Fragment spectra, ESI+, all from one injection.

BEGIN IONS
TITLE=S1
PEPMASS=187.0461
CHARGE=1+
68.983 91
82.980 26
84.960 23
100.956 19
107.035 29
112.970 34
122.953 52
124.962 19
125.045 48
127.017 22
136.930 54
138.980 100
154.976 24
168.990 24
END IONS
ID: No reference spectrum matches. Formula: undetermined. Retention time: 321 s.

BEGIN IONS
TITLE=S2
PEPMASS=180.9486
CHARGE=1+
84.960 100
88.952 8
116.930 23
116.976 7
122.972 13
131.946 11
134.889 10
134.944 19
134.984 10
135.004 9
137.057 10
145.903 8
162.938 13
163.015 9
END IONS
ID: Likely inorganic or metal-containing ion. Retention time: 287 s.

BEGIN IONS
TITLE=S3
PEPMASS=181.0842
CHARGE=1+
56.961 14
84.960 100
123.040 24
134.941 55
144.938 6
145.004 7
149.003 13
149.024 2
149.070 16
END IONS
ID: Ion formula probably C8H14NaO3+. This spectrum alone may not be enough to confirm it. Much of the strong signal is not assigned to this ion. Retention time: 322 s.

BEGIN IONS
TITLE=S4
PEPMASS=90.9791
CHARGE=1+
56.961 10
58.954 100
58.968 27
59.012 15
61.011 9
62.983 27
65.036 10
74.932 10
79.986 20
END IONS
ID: Likely inorganic or metal-containing ion. Retention time: 308 s.

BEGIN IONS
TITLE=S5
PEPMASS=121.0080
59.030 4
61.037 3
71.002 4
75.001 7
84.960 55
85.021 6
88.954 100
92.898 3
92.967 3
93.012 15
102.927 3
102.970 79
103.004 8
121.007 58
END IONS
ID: Likely inorganic or metal-containing ion. Retention time: 301 s.

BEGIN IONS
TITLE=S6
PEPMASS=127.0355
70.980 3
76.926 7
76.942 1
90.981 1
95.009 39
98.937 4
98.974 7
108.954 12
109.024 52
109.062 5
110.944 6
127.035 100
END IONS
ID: Probably not a sample metabolite as such: magnesium adduct ion, MgC3H7N2O2+. A better scan would help confirm this. Retention time: 284 s.

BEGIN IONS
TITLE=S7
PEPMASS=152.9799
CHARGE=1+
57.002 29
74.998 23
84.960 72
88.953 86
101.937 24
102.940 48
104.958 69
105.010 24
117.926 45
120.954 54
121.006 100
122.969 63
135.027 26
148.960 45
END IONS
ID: Likely inorganic or metal-containing ion. Retention time: 314 s.

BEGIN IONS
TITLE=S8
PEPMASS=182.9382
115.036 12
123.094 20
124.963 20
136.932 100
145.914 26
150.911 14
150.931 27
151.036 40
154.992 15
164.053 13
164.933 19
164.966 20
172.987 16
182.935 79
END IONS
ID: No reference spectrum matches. Formula: undetermined. Precursor loses CH4O to 150.911, CH2O2 to 136.932. Retention time: 293 s.

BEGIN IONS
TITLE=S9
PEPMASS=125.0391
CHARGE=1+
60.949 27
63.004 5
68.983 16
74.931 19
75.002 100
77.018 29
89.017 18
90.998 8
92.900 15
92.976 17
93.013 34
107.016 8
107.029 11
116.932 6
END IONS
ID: Probably not a sample metabolite as such: aluminium adduct ion, AlC2H10O4+. Retention time: 296 s.

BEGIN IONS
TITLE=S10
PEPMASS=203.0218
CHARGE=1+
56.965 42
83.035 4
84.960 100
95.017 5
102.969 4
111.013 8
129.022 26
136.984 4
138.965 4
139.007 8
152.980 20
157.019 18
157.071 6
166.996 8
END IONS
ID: Likely inorganic or metal-containing ion. Retention time: 318 s.

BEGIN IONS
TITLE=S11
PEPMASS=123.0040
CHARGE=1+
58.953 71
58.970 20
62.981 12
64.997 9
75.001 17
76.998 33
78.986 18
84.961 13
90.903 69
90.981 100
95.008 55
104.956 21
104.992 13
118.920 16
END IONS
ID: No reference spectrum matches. Formula: undetermined. Precursor loses H2O to 104.992, CO to 95.008, CH2O2 to 76.998, CH4S to 75.001. Retention time: 306 s.

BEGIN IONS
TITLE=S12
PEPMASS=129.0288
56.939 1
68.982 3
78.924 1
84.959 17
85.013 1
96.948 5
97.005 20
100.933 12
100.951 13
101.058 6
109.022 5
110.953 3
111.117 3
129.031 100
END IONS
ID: Likely inorganic or metal-containing ion. A better scan would help confirm this. Retention time: 312 s.

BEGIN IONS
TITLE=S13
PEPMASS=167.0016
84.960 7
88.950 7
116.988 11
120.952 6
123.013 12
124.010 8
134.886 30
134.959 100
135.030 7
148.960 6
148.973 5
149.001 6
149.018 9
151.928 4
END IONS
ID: Likely inorganic or metal-containing ion. Retention time: 302 s.

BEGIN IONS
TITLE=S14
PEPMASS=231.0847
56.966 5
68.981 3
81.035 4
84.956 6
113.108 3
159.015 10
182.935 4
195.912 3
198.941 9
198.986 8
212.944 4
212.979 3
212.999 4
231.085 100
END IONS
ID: Ion formula probably C8H16NaO6+. This spectrum alone may not be enough to confirm it. Retention time: 292 s.

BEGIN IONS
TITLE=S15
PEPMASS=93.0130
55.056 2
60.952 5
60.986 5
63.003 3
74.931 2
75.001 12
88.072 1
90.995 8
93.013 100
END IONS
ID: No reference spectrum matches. Formula: undetermined. Precursor loses CH2O to 63.003, CH4O to 60.986. Retention time: 322 s.

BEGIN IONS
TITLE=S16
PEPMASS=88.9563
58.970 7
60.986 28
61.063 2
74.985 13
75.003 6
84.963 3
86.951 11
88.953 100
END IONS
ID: Likely inorganic or metal-containing ion. Retention time: 299 s.

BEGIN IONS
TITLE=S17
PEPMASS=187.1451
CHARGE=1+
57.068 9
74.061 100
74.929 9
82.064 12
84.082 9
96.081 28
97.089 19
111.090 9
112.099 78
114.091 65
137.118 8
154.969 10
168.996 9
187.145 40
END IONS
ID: Ion C9H19N2O2+, likely [M+H]+ of C9H18N2O2; structure open. Retention time: 307 s.
Possible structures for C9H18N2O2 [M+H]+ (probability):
CC1(C)CC(=NO)CC(C)(C)N1O (0.25)
5-ethyl-3-hydroxy-2,2,4,4-tetramethyl-1-oxidoimidazol-1-ium, CCC1=[N+]([O-])C(C)(C)N(O)C1(C)C (0.11)
3-hydroxy-2,2,4,4,6-pentamethyl-1-oxido-5H-pyrimidin-1-ium, CC1=[N+]([O-])C(C)(C)N(O)C(C)(C)C1 (0.07)
CC1=[N+]([O-])C(C)C(C)N(O)C1(C)C (0.05)
something else (0.52)

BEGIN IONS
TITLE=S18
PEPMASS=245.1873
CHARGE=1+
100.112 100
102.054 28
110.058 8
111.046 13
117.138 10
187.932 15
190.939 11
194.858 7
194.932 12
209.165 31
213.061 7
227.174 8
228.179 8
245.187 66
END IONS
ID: Ion C12H25N2O3+, likely [M+H]+ of C12H24N2O3; structure open. Retention time: 280 s.

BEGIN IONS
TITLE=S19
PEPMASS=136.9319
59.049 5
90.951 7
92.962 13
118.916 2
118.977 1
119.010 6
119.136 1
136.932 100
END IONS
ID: Likely inorganic or metal-containing ion. Retention time: 314 s.

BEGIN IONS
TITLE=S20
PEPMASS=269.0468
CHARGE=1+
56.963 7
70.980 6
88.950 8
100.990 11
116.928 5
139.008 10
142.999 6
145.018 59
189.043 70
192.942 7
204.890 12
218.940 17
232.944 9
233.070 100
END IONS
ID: Likely metal adduct ion. Retention time: 282 s.

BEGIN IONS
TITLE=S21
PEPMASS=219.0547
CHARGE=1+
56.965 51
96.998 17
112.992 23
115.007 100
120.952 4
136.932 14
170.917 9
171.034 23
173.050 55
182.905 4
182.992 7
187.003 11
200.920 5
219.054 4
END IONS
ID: Probably not a sample metabolite as such: calcium adduct ion, CaC7H15O5+. Retention time: 285 s.

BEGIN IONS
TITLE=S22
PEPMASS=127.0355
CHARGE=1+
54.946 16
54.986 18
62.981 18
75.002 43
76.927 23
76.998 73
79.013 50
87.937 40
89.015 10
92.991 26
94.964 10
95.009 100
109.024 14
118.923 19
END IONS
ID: Probably not a sample metabolite as such: magnesium adduct ion, MgC3H7N2O2+. Retention time: 315 s.

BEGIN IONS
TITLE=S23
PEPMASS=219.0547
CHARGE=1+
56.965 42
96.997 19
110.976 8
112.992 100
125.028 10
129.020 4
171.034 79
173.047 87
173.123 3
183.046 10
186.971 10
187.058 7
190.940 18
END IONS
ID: Probably not a sample metabolite as such: calcium adduct ion, CaC7H15O5+. Retention time: 317 s.

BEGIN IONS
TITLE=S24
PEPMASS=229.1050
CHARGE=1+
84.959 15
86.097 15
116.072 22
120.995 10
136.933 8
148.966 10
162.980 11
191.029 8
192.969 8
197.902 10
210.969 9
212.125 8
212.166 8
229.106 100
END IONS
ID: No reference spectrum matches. Formula: undetermined. Retention time: 311 s.

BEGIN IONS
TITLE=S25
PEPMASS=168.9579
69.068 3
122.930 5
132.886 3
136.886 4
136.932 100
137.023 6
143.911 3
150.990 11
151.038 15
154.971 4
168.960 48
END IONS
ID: Likely inorganic or metal-containing ion. Retention time: 292 s.

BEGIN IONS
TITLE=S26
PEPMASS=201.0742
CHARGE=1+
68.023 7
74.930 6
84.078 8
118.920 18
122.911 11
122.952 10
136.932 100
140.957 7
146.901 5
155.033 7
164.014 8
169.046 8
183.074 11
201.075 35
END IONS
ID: Likely inorganic or metal-containing ion. A better scan would help confirm this. Retention time: 302 s.

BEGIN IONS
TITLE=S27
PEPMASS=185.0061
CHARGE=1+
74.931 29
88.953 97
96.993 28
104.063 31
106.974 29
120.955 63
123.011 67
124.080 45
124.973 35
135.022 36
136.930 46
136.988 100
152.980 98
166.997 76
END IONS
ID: Likely inorganic or metal-containing ion. Retention time: 301 s.

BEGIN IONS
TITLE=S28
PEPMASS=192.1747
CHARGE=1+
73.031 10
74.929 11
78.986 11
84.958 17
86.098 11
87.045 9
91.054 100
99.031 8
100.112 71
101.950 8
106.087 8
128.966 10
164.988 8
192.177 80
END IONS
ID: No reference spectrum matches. Ranked ion formulas (unconfirmed): C13H22N+ 0.14. Retention time: 311 s.

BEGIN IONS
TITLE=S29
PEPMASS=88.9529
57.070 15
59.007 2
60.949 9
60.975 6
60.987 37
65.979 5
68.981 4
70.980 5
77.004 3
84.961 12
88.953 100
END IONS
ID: Likely inorganic or metal-containing ion. Retention time: 280 s.

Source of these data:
Organism or sample type: Mus musculus
Instrument: 6545 Q-TOF LC/MS
Run details: latitude and longitude as deposited: 40.00 N, 83.02 W; treatment: sham (no EV treatment); health: ARDS model; extract: chloroform-methanol-water (1:3:1); material: bronchoalveolar lavage fluid
Title: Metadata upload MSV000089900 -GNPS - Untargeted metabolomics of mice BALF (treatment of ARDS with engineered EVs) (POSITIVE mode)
Tags: BALF, Mouse, ARDS, Extracellular vesicles
